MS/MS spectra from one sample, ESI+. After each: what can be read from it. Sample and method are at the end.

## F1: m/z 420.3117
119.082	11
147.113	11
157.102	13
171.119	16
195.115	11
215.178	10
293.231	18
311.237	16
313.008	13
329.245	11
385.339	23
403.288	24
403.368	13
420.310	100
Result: Tentative composition C25H42NO4+. RT 124 s.

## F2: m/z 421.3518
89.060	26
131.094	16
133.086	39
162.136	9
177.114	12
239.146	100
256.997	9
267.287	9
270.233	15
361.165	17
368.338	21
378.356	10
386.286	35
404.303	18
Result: Tentative composition C23H49O6+. A better scan would help confirm this. RT 124 s.

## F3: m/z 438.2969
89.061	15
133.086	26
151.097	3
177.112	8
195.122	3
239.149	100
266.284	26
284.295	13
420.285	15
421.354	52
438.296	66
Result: Tentative composition C21H45NO6P+. RT 124 s.

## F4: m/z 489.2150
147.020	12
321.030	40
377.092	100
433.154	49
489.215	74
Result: Tentative composition C23H39O7P2+. Another ion of the same compound would help confirm this. RT 124 s.
Assigned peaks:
147.020 C5H8O3P+
321.030 C11H15O7P2+
377.092 C15H23O7P2+
433.154 C19H31O7P2+
489.215 precursor

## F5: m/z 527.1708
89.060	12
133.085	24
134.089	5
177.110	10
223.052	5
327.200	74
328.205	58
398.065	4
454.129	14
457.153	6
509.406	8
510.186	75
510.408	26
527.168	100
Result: Tentative composition C23H38KO7P2+. Another ion of the same compound would help confirm this. RT 125 s.
Assigned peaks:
89.060 C4H9O2+
133.085 C6H13O3+
328.205 C21H28O3+•
527.168 precursor

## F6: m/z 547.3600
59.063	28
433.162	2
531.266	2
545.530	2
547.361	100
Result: Composition C27H56KO8+; not identified further. Another ion of the same compound would help confirm this. RT 125 s.

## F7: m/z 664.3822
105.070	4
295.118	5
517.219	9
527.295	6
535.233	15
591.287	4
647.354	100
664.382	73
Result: No annotation. RT 125 s.

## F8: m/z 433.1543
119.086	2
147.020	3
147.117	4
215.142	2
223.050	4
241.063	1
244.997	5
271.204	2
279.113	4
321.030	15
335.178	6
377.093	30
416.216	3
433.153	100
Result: Neutral losses: C4H8 to 377.093, H3PO4 to 335.178. Fragments with one fitting formula: 147.117 C11H15+, 119.086 C9H11+. RT 126 s.

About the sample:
Sample metadata: run type: pooled QC
Dataset: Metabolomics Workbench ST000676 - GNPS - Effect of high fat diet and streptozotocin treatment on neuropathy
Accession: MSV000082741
